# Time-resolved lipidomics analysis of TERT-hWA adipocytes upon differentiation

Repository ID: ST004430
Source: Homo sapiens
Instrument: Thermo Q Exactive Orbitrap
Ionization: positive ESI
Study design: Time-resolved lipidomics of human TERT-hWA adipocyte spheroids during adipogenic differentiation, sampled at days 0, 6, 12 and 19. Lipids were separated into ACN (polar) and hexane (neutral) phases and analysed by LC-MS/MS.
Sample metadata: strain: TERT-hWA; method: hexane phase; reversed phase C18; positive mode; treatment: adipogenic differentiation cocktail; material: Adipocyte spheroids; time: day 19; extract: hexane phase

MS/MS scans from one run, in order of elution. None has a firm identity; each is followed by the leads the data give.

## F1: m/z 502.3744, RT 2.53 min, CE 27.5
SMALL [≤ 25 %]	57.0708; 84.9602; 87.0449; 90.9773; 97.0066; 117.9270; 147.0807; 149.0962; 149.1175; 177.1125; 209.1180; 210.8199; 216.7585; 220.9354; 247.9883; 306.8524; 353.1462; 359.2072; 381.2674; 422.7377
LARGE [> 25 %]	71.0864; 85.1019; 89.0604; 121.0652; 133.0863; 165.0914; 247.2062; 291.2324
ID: Tentatively CCCCCCCCCc1ccc(OCCOCCOCCOCCOCCOCCO)cc1 or a related isomer (C27H48O7, [M+NH4]+). Likely class: Phenol ethers.
Fragment ions: 359.2072 C18H31O7+; 247.2062 C17H27O+; 209.1180 C12H17O3+; 165.0914 C10H13O2+; 149.1175 C7H17O3+; 149.0962 C10H13O+; 147.0807 C10H11O+; 121.0652 C8H9O+; 87.0449 C4H7O2+; 85.1019 C6H13+; 71.0864 C5H11+; 57.0708 C4H9+
Structure candidates for C27H48O7 [M+NH4]+, most likely first: CCCCCCCCCc1ccc(OCCOCCOCCOCCOCCOCCO)cc1, p=41%; CCCCCCC(C)(C)c1ccc(OCCOCCOCCOCCOCCOCCO)cc1, p=15%; CCCCCCCCCc1ccccc1OCCOCCOCCOCCOCCOCCO, p=5%; not listed, p=39%

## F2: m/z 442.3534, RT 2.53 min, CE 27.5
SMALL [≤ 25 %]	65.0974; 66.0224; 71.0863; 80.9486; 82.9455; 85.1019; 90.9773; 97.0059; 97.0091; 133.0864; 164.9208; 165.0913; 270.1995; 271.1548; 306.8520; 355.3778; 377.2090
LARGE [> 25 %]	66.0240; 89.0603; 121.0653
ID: Likely formula C25H44O5 ([M+NH4]+, ion C25H48NO5+). Some main peaks are unassigned, so the spectrum may be mixed.

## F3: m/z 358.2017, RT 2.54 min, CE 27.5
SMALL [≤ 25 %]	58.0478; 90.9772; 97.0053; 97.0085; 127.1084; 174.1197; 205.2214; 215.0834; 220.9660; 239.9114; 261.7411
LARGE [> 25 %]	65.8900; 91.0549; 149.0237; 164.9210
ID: Best ion formula, uncertain: C21H28NO4+. This scan alone may not settle the call. Some main peaks are unassigned, so the spectrum may be mixed.

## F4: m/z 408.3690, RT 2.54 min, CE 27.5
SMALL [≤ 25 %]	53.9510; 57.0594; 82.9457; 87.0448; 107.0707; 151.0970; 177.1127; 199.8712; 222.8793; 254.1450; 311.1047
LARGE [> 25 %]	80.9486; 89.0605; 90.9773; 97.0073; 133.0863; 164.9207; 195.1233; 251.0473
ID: Best ion formula, uncertain: C22H50NO5+.
Fragment ions: 195.1233 C8H19O5+; 151.0970 C6H15O4+; 107.0707 C4H11O3+; 87.0448 C4H7O2+
Structure candidates for C22H46O5 [M+NH4]+, most likely first: 2-[2-[2-(2-tetradecoxyethoxy)ethoxy]ethoxy]ethanol, CCCCCCCCCCCCCCOCCOCCOCCOCCO, p=39%; CCCCCCCCCCCCC(C)OCCOCCOCCOCCO (in silico), p=3%; not listed, p=58%

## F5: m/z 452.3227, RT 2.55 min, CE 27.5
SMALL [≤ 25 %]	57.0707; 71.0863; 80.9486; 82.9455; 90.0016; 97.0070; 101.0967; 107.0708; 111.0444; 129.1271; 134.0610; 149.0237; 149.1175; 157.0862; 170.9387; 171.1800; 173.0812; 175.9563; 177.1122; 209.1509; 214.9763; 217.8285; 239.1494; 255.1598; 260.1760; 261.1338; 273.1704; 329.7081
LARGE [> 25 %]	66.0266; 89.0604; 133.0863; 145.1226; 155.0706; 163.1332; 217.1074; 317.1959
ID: [M+NH4]+ of C22H42O8, probably Bis[2-(2-butoxyethoxy)ethyl] hexandioate, CCCCOCCOCCOC(=O)CCCCC(=O)OCCOCCOCCCC.
Fragment ions: 239.1494 C10H23O6+; 217.1074 C10H17O5+; 177.1122 C8H17O4+; 173.0812 C8H13O4+; 163.1332 C8H19O3+ (*OCCOCCOCCCC); 157.0862 C8H13O3+; 155.0706 C8H11O3+; 149.1175 C7H17O3+; 149.0237 C8H5O3+; 145.1226 C8H17O2+ (*CCOCCOCCCC); 133.0863 C6H13O3+; 111.0444 C6H7O2+; 107.0708 C4H11O3+; 101.0967 C6H13O+ (*CCOCCCC); 89.0604 C4H9O2+; 71.0863 C5H11+; 57.0707 C4H9+ (*CCCC)
Structure candidates for C22H42O8 [M+NH4]+, most likely first: Bis[2-(2-butoxyethoxy)ethyl] hexandioate, CCCCOCCOCCOC(=O)CCCCC(=O)OCCOCCOCCCC, p=71%; not listed, p=29%

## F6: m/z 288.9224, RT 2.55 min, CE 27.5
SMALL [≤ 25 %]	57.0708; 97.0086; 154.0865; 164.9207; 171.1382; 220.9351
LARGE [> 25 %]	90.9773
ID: Reads as inorganic or metal-containing ion. This scan alone may not settle the call.

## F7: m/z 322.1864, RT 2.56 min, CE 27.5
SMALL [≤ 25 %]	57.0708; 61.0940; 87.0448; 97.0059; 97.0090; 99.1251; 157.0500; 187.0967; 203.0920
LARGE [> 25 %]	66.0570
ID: Best ion formula, uncertain: C14H28NO7+. This spectrum alone may not be enough to confirm it. Some main peaks are unassigned, so the spectrum may be mixed.

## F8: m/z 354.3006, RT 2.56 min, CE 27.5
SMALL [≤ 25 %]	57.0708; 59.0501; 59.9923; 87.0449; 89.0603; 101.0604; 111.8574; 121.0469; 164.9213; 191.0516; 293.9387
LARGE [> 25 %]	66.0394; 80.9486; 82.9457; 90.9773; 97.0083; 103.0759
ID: Best ion formula, uncertain: C21H40NO3+. This spectrum alone may not be enough to confirm it. Some main peaks are unassigned, so the spectrum may be mixed.
